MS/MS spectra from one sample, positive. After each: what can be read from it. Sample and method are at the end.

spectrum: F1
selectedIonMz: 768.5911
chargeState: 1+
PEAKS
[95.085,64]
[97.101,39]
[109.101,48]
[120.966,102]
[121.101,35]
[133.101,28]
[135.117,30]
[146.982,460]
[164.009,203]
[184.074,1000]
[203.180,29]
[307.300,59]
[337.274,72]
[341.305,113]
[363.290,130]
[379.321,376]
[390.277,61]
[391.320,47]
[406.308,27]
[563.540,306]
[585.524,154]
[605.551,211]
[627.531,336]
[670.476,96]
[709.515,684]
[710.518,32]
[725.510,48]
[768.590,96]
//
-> A weak lead: PC 36:2, C44H84NO8P, [M+H-H2O]+. A better scan would help confirm this. Retention 60.2 min.
Peak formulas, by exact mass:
95.085 C7H11+
109.101 C8H13+
184.074 C5H15NO4P+
307.300 C21H39O+
337.274 C21H37O3+
341.305 C21H41O3+
363.290 C23H39O3+
379.321 C24H43O3+
390.277 C20H41NO4P+
391.320 C25H43O3+
563.540 C37H71O3+
585.524 C39H69O3+
605.551 C39H73O4+
709.515 C41H74O7P+ (loss of C3H9N)
768.590 C44H83NO7P+ precursor

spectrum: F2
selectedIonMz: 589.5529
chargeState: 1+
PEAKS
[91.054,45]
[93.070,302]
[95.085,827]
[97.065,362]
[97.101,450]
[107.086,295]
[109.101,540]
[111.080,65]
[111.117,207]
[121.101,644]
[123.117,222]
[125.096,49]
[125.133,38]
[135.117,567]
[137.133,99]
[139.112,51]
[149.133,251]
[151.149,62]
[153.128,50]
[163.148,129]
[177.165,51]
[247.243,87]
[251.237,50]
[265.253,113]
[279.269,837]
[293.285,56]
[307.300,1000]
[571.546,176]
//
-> Likely formula C39H72O3 ([M+H]+, ion C39H73O3+). Retention 60.5 min.
Peak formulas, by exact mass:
91.054 C7H7+
93.070 C7H9+
95.085 C7H11+
97.065 C6H9O+
97.101 C7H13+
107.086 C8H11+
109.101 C8H13+
111.080 C7H11O+
111.117 C8H15+
121.101 C9H13+
123.117 C9H15+
125.096 C8H13O+
135.117 C10H15+
137.133 C10H17+
139.112 C9H15O+
149.133 C11H17+
151.149 C11H19+
153.128 C10H17O+
163.148 C12H19+
177.165 C13H21+
247.243 C18H31+
251.237 C17H31O+
265.253 C18H33O+
279.269 C19H35O+
293.285 C20H37O+
307.300 C21H39O+
571.546 C39H71O2+ (loss of H2O)

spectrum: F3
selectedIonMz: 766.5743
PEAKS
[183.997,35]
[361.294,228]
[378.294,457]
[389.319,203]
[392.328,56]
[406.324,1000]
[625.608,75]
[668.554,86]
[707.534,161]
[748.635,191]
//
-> Tentative composition C44H81NO7P+. A better scan would help confirm this. Retention 59.1 min.
Peak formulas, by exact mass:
392.328 C21H47NO3P+

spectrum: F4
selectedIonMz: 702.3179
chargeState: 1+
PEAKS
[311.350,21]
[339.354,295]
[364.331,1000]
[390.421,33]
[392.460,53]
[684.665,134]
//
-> Tentative formulas, best first: C31H54NNaO13P+ 0.17. Retention 59.6 min.

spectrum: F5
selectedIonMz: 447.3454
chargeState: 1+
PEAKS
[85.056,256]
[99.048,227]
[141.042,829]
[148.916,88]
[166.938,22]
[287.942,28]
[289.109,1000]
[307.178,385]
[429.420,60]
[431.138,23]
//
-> Tentative composition C28H47O4+. A better scan would help confirm this. Much of the strong signal is not assigned to this ion. Retention 59.7 min.

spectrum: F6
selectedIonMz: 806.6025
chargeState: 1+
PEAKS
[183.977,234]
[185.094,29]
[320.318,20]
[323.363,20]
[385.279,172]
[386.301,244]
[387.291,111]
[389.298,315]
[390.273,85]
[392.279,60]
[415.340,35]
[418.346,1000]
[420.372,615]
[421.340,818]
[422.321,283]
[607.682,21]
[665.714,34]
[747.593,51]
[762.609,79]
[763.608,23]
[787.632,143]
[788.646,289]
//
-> Tentative composition C47H85NO7P+. A better scan would help confirm this. Retention 60.5 min.
Peak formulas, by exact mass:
385.279 C28H35N+•
387.291 C25H39O3+
392.279 C23H38NO4+

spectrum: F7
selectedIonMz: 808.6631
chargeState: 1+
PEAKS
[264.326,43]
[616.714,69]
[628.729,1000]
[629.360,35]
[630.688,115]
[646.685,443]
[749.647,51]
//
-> The ion is C48H90NO8+. A better scan would help confirm this. Much of the strong signal is not assigned to this ion. Retention 60.4 min.

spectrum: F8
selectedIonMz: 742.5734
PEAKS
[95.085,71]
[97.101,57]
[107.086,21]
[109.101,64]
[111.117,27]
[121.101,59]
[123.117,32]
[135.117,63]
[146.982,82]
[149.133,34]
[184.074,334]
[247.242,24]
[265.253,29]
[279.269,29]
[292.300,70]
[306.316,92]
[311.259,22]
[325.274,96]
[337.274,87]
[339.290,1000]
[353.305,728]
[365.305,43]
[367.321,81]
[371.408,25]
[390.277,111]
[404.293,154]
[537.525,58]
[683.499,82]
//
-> Tentative composition C42H81NO7P+. Retention 59.4 min.
Peak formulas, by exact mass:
95.085 C7H11+
97.101 C7H13+
109.101 C8H13+
121.101 C9H13+
135.117 C10H15+
184.074 C5H15NO4P+
292.300 C20H38N+
306.316 C21H40N+
325.274 C20H37O3+
337.274 C21H37O3+
339.290 C21H39O3+
353.305 C22H41O3+
365.305 C23H41O3+
367.321 C23H43O3+
390.277 C20H41NO4P+
404.293 C21H43NO4P+
537.525 C35H69O3+
683.499 C39H72O7P+ (loss of C3H9N)

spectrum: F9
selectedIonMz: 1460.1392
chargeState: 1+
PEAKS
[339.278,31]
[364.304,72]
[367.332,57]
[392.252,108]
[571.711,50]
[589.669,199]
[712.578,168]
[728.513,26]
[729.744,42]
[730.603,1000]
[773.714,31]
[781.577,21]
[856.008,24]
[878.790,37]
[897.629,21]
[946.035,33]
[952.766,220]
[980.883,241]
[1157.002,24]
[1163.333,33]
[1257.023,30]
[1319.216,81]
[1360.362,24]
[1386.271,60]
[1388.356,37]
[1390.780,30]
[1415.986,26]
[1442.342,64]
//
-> Tentative composition C82H161N2O14P2+. Another ion of the same compound would help confirm this. Much of the strong signal is not assigned to this ion. Retention 60.5 min.

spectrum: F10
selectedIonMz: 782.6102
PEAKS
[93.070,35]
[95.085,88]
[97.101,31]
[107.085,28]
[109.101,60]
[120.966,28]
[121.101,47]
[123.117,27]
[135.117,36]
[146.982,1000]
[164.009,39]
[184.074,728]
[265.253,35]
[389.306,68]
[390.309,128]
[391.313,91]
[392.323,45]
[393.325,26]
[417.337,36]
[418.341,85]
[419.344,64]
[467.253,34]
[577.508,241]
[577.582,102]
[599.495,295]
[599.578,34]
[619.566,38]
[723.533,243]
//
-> Low-mass fragments fit 109.101 C8H13+, 95.085 C7H11+. Retention 60.0 min.

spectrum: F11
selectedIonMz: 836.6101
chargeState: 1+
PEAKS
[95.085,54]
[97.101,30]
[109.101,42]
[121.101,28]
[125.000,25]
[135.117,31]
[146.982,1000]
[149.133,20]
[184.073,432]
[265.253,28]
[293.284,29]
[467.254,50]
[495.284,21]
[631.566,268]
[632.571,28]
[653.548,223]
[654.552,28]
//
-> Likely formula C46H88NO8P ([M+Na]+, ion C46H88NNaO8P+). Likely class: Glycerophospholipids. A better scan would help confirm this. Retention 59.2 min.
Peak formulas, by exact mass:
95.085 C7H11+
109.101 C8H13+
146.982 C2H5NaO4P+
467.254 C23H41NaO6P+

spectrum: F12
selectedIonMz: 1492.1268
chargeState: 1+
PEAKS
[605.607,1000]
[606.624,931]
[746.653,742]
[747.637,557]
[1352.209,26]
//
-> The ion is C82H161N2O16P2+. Another ion of the same compound would help confirm this. Much of the strong signal is not assigned to this ion. Retention 59.0 min.

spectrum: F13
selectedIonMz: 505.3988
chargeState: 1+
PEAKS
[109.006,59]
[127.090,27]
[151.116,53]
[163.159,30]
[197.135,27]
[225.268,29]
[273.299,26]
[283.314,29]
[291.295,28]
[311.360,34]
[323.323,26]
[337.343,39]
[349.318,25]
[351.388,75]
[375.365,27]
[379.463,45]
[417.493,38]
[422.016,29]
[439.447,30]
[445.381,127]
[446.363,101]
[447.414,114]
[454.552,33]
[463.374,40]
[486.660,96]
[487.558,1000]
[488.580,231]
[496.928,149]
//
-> Tentative composition C30H53N2O4+. A better scan would help confirm this. Retention 60.1 min.

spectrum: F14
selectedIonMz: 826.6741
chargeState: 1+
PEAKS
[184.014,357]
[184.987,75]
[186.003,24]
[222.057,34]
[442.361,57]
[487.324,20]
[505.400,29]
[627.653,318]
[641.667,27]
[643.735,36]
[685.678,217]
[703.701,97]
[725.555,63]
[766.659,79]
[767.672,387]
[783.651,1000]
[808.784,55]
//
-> Tentative composition C48H92NO9+. A better scan would help confirm this. Retention 60.4 min.

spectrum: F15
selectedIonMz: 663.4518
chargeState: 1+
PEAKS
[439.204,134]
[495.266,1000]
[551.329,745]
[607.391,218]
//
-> [M+H]+ of C42H63O4P; probably Tris(2,4-di-tert-butylphenyl)phosphate, CC(C)(C)c1ccc(OP(=O)(Oc2ccc(C(C)(C)C)cc2C(C)(C)C)Oc2ccc(C(C)(C)C)cc2C(C)(C)C)c(C(C)(C)C)c1 or a near isomer. Likely class: Organic phosphoric acids and derivatives. Retention 59.8 min.
Peak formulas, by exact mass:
439.204 C26H32O4P+
495.266 C30H40O4P+
551.329 C34H48O4P+
607.391 C38H56O4P+ (loss of C4H8)
Ranked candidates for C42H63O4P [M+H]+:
40% Tris(2,4-di-tert-butylphenyl)phosphate, CC(C)(C)c1ccc(OP(=O)(Oc2ccc(C(C)(C)C)cc2C(C)(C)C)Oc2ccc(C(C)(C)C)cc2C(C)(C)C)c(C(C)(C)C)c1
4% tris(3,5-ditert-butylphenyl) phosphate, CC(C)(C)c1cc(OP(=O)(Oc2cc(C(C)(C)C)cc(C(C)(C)C)c2)Oc2cc(C(C)(C)C)cc(C(C)(C)C)c2)cc(C(C)(C)C)c1
56% none of these

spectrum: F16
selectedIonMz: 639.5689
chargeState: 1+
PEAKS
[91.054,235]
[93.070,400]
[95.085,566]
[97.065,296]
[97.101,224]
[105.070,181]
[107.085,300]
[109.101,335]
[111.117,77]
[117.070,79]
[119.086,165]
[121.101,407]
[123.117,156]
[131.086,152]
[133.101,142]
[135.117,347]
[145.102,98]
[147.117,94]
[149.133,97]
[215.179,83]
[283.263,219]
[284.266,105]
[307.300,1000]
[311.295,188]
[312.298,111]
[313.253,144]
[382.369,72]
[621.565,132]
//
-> Tentative composition C43H75O3+. Retention 60.3 min.
Peak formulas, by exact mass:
91.054 C7H7+
93.070 C7H9+
95.085 C7H11+
97.065 C6H9O+
97.101 C7H13+
105.070 C8H9+
107.085 C8H11+
109.101 C8H13+
111.117 C8H15+
117.070 C9H9+
119.086 C9H11+
121.101 C9H13+
123.117 C9H15+
131.086 C10H11+
133.101 C10H13+
135.117 C10H15+
145.102 C11H13+
147.117 C11H15+
149.133 C11H17+
215.179 C16H23+
283.263 C18H35O2+
307.300 C21H39O+
311.295 C20H39O2+
313.253 C22H33O+

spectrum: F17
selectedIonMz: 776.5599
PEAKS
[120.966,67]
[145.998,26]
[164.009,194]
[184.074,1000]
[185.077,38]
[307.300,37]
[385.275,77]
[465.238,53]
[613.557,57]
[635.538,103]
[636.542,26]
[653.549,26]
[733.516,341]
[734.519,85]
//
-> Tentative composition C45H79NO7P+. A better scan would help confirm this. Retention 59.3 min.
Peak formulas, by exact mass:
184.074 C5H15NO4P+
385.275 C25H37O3+
465.238 C25H38O6P+
613.557 C41H73O3+
733.516 C43H74O7P+ (loss of C2H5N)

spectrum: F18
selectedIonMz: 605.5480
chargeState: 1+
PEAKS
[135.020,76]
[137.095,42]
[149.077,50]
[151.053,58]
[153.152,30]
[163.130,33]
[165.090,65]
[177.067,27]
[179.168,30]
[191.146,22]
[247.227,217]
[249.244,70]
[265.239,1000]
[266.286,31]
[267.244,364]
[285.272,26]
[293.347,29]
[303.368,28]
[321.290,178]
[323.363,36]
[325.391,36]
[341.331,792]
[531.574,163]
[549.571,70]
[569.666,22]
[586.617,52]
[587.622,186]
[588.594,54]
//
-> Tentative composition C39H73O4+. A better scan would help confirm this. Retention 59.7 min.

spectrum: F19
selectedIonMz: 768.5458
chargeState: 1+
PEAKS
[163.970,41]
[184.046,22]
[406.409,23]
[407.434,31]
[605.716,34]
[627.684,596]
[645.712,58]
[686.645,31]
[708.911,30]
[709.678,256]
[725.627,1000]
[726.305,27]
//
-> The ion is C41H80NNaO8P+. A better scan would help confirm this. Much of the strong signal is not assigned to this ion. Retention 59.1 min.

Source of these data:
Organism or sample type: Homo sapiens
Mass spectrometer: LTQ Orbitrap Velos
Method: lipidomics, positive mode
Material: Calu-3 2B4 cells
Time: 0 hours
Treatment: mock infection
Dataset: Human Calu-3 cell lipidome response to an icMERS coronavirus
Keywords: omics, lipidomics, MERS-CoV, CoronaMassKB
